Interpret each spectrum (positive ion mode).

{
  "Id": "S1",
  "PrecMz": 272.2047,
  "peaks": [[95.0592,2324,"C5H7N2+"],[97.0749,654,"C5H9N2+"],[98.0588,7456,"C5H8NO+"],[99.0621,483],[112.0860,6108,"C5H10N3+"],[113.0696,467,"C5H9N2O+"],[113.0894,341],[115.0857,5054,"C5H11N2O+"],[116.0697,1844,"C5H10NO2+"],[125.0704,522,"C6H9N2O+"],[140.0806,571,"C6H10N3O+"],[143.0808,1530,"C6H11N2O2+"],[143.1173,382],[144.0812,426],[157.1082,607,"C6H13N4O+"],[168.1382,3147,"C10H18NO+"],[169.1411,318],[184.1810,811,"C10H22N3+"],[185.1033,2849,"C7H13N4O2+"],[185.1648,3870,"C10H21N2O+"],[186.1691,301],[212.1752,1368,"C11H22N3O+"],[213.1595,10000,"C11H21N2O2+"],[214.1632,973],[227.1865,5312,"C11H23N4O+"],[228.1894,519],[244.2126,352],[272.2078,4487,"precursor"]]
}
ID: Best ion formula, uncertain: C12H26N5O2+. (p = 0.63). It comes off at 3.3 min.

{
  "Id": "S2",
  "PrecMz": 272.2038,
  "peaks": [[95.0592,2192,"C5H7N2+"],[97.0747,732,"C5H9N2+"],[98.0589,6113,"C5H8NO+"],[99.0617,321],[112.0860,5518,"C5H10N3+"],[113.0702,532,"C5H9N2O+"],[113.0878,320],[115.0858,4543,"C5H11N2O+"],[116.0698,1970,"C5H10NO2+"],[116.0889,268],[125.0700,450,"C6H9N2O+"],[140.0816,828,"C6H10N3O+"],[143.0808,1488,"C6H11N2O2+"],[143.1175,465,"C7H15N2O+"],[144.0813,352],[157.1082,664,"C6H13N4O+"],[168.1382,2761,"C10H18NO+"],[184.1807,825,"C10H22N3+"],[185.1037,2739,"C7H13N4O2+"],[185.1646,3252,"C10H21N2O+"],[186.1681,336],[210.1599,303],[212.1757,1282,"C11H22N3O+"],[213.1597,10000,"C11H21N2O2+"],[214.1631,1171],[227.1864,5352,"C11H23N4O+"],[228.1894,592],[237.1704,407,"C12H21N4O+"]]
}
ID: Best ion formula, uncertain: C12H26N5O2+. (p = 0.63). It comes off at 3.3 min.

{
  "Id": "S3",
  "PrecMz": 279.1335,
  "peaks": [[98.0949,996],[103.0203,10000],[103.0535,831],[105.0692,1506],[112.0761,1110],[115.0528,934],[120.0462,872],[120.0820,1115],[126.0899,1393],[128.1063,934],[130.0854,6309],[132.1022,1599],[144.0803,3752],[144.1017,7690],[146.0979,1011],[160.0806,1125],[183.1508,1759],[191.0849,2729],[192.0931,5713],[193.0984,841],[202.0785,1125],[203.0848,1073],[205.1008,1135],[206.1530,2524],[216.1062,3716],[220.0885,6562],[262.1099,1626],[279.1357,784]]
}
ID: Ranked ion formulas (unconfirmed): C11H23N2O4S+, score 0.34. Small ions: 98.0949 C6H12N+. It comes off at 3.3 min.

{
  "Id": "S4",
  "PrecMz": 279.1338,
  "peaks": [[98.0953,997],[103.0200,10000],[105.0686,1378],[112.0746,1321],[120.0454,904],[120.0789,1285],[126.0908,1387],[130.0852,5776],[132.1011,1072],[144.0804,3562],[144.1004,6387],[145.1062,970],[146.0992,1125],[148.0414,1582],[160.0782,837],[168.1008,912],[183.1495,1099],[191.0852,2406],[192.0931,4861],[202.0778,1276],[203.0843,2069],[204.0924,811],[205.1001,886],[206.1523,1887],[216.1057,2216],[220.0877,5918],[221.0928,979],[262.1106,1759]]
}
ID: Ranked ion formulas (unconfirmed): C11H23N2O4S+, score 0.55. Assuming C11H23N2O4S+: main product ions: 262.1106 C11H20NO4S+, 216.1057 C10H18NO2S+, 205.1001 C8H17N2O2S+, 203.0843 C8H15N2O2S+, 191.0852 C7H15N2O2S+, 183.1495 C10H19N2O+, 168.1008 C9H14NO2+, 160.0782 C7H14NOS+, 148.0414 C5H10NO2S+, 146.0992 C7H16NS+, 144.1004 C7H14NO2+, 132.1011 C6H14NO2+, 130.0852 C6H12NO2+, 126.0908 C7H12NO+, 120.0789 C8H10N+, 112.0746 C6H10NO+, 105.0686 C8H9+, 103.0200 C4H7OS+, 98.0953 C6H12N+. It comes off at 3.3 min.

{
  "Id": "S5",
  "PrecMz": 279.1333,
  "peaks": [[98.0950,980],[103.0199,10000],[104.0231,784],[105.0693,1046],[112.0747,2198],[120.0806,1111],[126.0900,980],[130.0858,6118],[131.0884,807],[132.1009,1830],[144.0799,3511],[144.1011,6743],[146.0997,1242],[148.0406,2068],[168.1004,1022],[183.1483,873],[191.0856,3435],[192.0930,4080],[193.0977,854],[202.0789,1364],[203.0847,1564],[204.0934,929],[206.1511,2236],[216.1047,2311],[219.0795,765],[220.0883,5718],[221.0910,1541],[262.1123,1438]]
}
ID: Ranked ion formulas (unconfirmed): C11H23N2O4S+, score 0.23. Small ions: 98.0950 C6H12N+. It comes off at 3.4 min.

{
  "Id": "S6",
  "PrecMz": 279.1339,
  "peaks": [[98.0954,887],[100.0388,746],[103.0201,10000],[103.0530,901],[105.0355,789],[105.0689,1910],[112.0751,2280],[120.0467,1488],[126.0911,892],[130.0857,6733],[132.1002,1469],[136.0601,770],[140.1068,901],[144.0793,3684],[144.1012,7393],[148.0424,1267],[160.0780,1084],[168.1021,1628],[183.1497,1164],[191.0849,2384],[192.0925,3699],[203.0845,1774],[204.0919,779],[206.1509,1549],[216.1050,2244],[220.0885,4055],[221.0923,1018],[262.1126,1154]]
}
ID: Ranked ion formulas (unconfirmed): C11H23N2O4S+, score 0.10. Small ions: 98.0954 C6H12N+. It comes off at 3.4 min.

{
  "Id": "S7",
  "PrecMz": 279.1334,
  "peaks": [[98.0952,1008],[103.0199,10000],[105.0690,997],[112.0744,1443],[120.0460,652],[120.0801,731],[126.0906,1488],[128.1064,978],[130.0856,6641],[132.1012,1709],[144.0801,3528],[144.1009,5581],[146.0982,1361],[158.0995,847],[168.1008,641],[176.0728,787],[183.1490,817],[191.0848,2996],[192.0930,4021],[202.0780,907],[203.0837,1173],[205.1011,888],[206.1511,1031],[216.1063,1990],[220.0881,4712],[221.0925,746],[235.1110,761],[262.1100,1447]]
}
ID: Ranked ion formulas (unconfirmed): C11H23N2O4S+, score 0.41. Small ions: 98.0952 C6H12N+. It comes off at 3.4 min.

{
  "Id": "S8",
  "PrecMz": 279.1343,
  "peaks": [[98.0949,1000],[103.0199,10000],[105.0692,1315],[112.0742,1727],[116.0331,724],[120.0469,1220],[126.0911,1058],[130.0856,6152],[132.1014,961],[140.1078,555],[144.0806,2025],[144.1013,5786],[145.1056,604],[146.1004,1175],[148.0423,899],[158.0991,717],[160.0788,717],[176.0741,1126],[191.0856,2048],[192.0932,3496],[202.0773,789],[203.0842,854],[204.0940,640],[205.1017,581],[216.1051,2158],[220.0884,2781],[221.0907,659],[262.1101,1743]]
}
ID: Ranked ion formulas (unconfirmed): C11H23N2O4S+, score 0.61. The first would be C11H22N2O4S as [M+H]+. Assuming C11H23N2O4S+: main product ions: 262.1101 C11H20NO4S+, 216.1051 C10H18NO2S+, 205.1017 C8H17N2O2S+, 203.0842 C8H15N2O2S+, 191.0856 C7H15N2O2S+, 176.0741 C7H14NO2S+, 160.0788 C7H14NOS+, 158.0991 C8H16NS+, 148.0423 C5H10NO2S+, 146.1004 C7H16NS+, 144.1013 C7H14NO2+, 140.1078 C8H14NO+, 132.1014 C6H14NO2+, 130.0856 C6H12NO2+, 126.0911 C7H12NO+, 120.0469 C4H10NOS+, 116.0331 C4H6NO3+, 112.0742 C6H10NO+, 105.0692 C8H9+, 103.0199 C4H7OS+, 98.0949 C6H12N+. Precursor loses NH3 to 262.1101. It comes off at 3.5 min.

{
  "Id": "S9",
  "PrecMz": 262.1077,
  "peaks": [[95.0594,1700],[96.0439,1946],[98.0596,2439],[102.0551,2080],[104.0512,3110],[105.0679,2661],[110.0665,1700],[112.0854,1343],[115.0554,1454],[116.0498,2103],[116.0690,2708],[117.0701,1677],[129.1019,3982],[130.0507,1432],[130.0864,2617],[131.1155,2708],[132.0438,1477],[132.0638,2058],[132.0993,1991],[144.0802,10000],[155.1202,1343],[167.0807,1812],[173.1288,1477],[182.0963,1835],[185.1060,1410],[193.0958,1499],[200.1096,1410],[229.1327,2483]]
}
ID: Precursor loses C6H10O4 to 116.0498. Small ions: 132.0638 C5H10NO3+, 116.0690 C5H10NO2+, 102.0551 C4H8NO2+. It comes off at 3.6 min.

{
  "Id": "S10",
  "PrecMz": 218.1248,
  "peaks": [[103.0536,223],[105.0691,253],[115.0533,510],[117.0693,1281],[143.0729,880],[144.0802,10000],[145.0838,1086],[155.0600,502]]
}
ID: Ranked ion formulas (unconfirmed): C12H16N3O+, score 0.14. It comes off at 3.6 min.

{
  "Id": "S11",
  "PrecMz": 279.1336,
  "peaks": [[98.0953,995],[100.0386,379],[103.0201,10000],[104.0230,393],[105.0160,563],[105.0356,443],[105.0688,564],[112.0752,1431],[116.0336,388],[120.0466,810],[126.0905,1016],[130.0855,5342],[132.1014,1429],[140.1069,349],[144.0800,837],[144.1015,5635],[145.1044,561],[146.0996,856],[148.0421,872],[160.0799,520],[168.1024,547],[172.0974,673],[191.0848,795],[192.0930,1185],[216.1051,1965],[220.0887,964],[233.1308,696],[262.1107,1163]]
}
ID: Ranked ion formulas (unconfirmed): C11H23N2O4S+, score 0.56. The first would be C11H22N2O4S as [M+H]+. Assuming C11H23N2O4S+: fragments: 262.1107 C11H20NO4S+, 233.1308 C10H21N2O2S+, 216.1051 C10H18NO2S+, 191.0848 C7H15N2O2S+, 172.0974 C8H14NO3+, 168.1024 C9H14NO2+, 160.0799 C7H14NOS+, 148.0421 C5H10NO2S+, 146.0996 C7H16NS+, 144.1015 C7H14NO2+, 132.1014 C6H14NO2+, 130.0855 C6H12NO2+, 126.0905 C7H12NO+, 120.0466 C4H10NOS+, 112.0752 C6H10NO+, 105.0688 C8H9+, 105.0356 C4H9OS+, 105.0160 C3H5O4+, 103.0201 C4H7OS+, 98.0953 C6H12N+. It comes off at 3.6 min.

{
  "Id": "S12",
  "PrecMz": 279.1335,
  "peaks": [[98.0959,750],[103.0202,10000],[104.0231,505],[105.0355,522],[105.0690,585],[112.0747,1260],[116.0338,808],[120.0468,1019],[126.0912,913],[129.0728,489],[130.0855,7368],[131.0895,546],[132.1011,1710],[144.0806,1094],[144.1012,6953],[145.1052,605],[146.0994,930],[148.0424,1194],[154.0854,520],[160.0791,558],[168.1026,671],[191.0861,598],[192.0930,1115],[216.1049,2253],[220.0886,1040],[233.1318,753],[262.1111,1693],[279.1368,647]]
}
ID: Ranked ion formulas (unconfirmed): C11H23N2O4S+, score 0.31. Small ions: 98.0959 C6H12N+. It comes off at 3.6 min.

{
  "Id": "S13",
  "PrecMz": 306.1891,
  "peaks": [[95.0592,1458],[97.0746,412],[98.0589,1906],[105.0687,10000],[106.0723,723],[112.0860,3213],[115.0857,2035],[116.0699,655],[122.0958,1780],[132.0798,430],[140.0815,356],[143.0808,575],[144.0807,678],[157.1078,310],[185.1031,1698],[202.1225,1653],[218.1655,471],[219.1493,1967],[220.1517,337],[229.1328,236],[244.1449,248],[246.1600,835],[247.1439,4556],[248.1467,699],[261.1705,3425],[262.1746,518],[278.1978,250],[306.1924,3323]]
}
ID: Ranked ion formulas (unconfirmed): C15H24N5O2+, score 0.13. Precursor loses CH3NO to 261.1705. Small ions: 116.0699 C5H10NO2+, 115.0857 C5H11N2O+. It comes off at 3.7 min.

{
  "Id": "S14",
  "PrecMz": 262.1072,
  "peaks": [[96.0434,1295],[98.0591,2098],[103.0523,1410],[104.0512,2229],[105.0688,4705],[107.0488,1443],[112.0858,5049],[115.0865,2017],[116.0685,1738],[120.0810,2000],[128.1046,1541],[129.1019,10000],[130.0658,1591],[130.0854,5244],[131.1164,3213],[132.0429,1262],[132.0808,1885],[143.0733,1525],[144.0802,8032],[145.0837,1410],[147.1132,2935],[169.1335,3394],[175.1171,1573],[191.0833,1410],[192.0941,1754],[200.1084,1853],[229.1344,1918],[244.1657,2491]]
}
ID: Precursor loses C5H8O4 to 130.0658. Small ions: 116.0685 C5H10NO2+, 115.0865 C5H11N2O+. It comes off at 3.7 min.

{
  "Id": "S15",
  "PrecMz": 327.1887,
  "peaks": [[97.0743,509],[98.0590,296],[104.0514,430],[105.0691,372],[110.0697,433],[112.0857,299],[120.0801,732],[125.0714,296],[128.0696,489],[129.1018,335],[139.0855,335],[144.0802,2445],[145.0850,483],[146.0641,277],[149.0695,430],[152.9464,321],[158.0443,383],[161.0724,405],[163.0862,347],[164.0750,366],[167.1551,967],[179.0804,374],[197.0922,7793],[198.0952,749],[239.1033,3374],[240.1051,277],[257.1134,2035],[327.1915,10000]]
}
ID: Ranked ion formulas (unconfirmed): C16H27N2O5+, score 0.27. Small ions: 167.1551 C10H19N2+. It comes off at 3.7 min.

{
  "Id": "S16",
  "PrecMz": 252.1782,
  "peaks": [[103.0527,458,"C8H7+"],[105.0692,2096,"C8H9+"],[121.0756,1066,"C7H9N2+"],[122.0855,811],[123.0544,800,"C6H7N2O+"],[123.0910,552,"C7H11N2+"],[128.1064,841,"C7H14NO+"],[132.0658,297],[132.1013,879],[133.0766,571,"C8H9N2+"],[134.9555,522],[135.0950,293],[143.0722,473],[144.0805,4143],[145.0830,954],[146.0818,360],[149.0697,867,"C8H9N2O+"],[150.0784,2051],[151.0863,3181,"C8H11N2O+"],[152.0895,406],[175.1218,375],[177.1028,804,"C10H13N2O+"],[191.1167,334],[193.1333,10000,"C11H17N2O+"],[194.1386,856],[214.1443,312],[232.1537,901],[252.1805,353,"precursor"]]
}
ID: Best ion formula, uncertain: C12H22N5O+. This scan alone may not settle the call. (p = 0.58). It comes off at 3.7 min.
Structure candidates for C12H21N5O [M+H]+, most likely first: 0.12 CC(C)C1C(=O)C(CCCNC(=N)N)=NC=C1N | 0.05 CCC(C)c1ncc(CCCNC(=N)N)[nH]c1=O (in silico) | 0.04 Arglecin, CC(C)Cc1ncc(CCCNC(=N)N)[nH]c1=O | 0.79 none of these

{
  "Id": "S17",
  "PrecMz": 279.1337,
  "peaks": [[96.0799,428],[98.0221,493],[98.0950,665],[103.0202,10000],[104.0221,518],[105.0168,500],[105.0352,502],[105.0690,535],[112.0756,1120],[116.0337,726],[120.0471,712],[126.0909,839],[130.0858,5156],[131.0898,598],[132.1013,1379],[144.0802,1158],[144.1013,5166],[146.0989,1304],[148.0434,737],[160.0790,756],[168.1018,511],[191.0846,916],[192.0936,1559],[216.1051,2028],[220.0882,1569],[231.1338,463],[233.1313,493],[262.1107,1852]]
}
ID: Ranked ion formulas (unconfirmed): C11H23N2O4S+, score 0.60. The first would be C11H22N2O4S as [M+H]+. Assuming C11H23N2O4S+: assigned ions: 262.1107 C11H20NO4S+, 233.1313 C10H21N2O2S+, 231.1338 C10H19N2O4+, 216.1051 C10H18NO2S+, 191.0846 C7H15N2O2S+, 168.1018 C9H14NO2+, 160.0790 C7H14NOS+, 148.0434 C5H10NO2S+, 146.0989 C7H16NS+, 144.1013 C7H14NO2+, 132.1013 C6H14NO2+, 130.0858 C6H12NO2+, 126.0909 C7H12NO+, 120.0471 C4H10NOS+, 116.0337 C4H6NO3+, 112.0756 C6H10NO+, 105.0690 C8H9+, 105.0352 C4H9OS+, 105.0168 C3H5O4+, 103.0202 C4H7OS+, 98.0950 C6H12N+, 98.0221 C4H4NO2+, 96.0799 C6H10N+. It comes off at 3.8 min.

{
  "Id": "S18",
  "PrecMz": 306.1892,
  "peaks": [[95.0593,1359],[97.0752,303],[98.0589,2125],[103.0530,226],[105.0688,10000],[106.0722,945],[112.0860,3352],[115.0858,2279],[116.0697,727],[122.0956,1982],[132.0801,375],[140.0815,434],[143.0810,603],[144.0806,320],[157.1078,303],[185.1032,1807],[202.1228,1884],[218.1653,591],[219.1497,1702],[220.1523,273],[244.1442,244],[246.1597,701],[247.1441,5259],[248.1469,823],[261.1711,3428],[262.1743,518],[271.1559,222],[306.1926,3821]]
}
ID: Ranked ion formulas (unconfirmed): C15H24N5O2+, score 0.14. Small ions: 116.0697 C5H10NO2+, 115.0858 C5H11N2O+. It comes off at 3.8 min.

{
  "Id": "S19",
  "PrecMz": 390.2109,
  "peaks": [[95.0600,656,"C5H7N2+"],[102.0542,673,"C4H8NO2+"],[105.0690,7217,"C8H9+"],[106.0722,786],[112.0861,966,"C5H10N3+"],[129.1012,792],[136.9742,1102],[137.0722,639],[139.0858,1122,"C7H11N2O+"],[141.0108,1510],[144.0806,1594],[151.0859,1173,"C8H11N2O+"],[160.0970,928,"C7H14NO3+"],[175.1180,959],[188.1068,10000,"C12H14NO+"],[189.1109,1537],[207.1505,829],[214.1436,1642,"C11H20NO3+"],[225.1603,1197],[232.1550,898],[235.1093,1221],[331.1654,565],[373.1869,911],[376.1970,1567,"C16H27N5NaO4+"],[387.2131,3022],[388.1870,826],[388.2160,1006],[390.2133,6069,"precursor"]]
}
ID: Best ion formula, uncertain: C17H29N5NaO4+. Another ion of the same compound would help confirm this. (p = 0.73). It comes off at 3.8 min.

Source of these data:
Species: Photorhabdus or Xenorhabdus
MS platform: impact
Preparation in this study: Bacterial cultures grown in two media, extracted with methanol, analysed by LC-MS/MS on a Bruker impact qTOF.
Extract: methanol
Method: Bruker impact qTOF LC-MS/MS
Material: bacterial culture extract
Dataset: PhotoXeno Thai screen
